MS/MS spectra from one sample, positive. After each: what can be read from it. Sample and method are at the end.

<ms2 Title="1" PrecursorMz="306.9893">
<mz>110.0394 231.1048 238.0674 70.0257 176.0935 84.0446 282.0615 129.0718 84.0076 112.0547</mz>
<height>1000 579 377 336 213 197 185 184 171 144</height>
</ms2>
Low-mass fragments fit 84.0446 C4H6NO+, 84.0076 C3H2NO2+. Possible markers: 84.0446 (glutamate or glutamine fragment). No confident formula. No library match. RT = 2.9 min

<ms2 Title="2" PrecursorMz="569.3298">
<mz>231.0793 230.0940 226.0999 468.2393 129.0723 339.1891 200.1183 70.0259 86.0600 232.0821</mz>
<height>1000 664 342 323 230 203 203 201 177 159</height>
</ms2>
Low-mass fragments fit 86.0600 C4H8NO+. No confident formula. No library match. RT = 3.1 min

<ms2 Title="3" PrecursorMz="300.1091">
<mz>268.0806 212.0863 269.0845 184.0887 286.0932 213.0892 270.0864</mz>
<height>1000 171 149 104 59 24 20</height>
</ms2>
Candidate ion formulas, none certain: C13H18NO7+ (score 0.40, explains 43%). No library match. RT = 4.1 min

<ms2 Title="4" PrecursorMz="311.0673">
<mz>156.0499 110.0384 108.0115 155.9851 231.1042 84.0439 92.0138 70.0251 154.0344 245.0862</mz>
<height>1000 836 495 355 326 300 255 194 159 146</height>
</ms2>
Low-mass fragments fit 84.0439 C4H6NO+. Possible markers: 84.0439 (glutamate or glutamine fragment). No confident formula. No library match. RT = 3.5 min

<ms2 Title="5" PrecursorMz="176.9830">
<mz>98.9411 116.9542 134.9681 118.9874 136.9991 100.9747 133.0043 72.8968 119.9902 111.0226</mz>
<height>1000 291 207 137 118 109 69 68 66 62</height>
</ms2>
Reads as inorganic or metal-containing ion. RT = 0.2 min

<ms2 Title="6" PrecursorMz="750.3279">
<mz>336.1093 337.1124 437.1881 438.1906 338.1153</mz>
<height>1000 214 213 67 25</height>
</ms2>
Candidate ion formulas, none certain: C44H48NO10+ (score 0.24, explains 100%). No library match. RT = 4.5 min

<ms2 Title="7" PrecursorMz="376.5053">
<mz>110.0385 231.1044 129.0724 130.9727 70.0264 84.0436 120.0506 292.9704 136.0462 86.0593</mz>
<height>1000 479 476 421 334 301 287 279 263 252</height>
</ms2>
Low-mass fragments fit 86.0593 C4H8NO+, 84.0436 C4H6NO+. Possible markers: 84.0436 (glutamate or glutamine fragment). No confident formula. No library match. RT = 3.5 min

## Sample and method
MS platform: impact HD
Study design: Paenibacillus cultures were grown in nutrient broth or BHI medium supplemented with coffee extracts or other additives (S1, S2) at several doses. Cultures were sampled at 48 h and 96 h to see how additives change the metabolome.
Run type: pooled QC
Data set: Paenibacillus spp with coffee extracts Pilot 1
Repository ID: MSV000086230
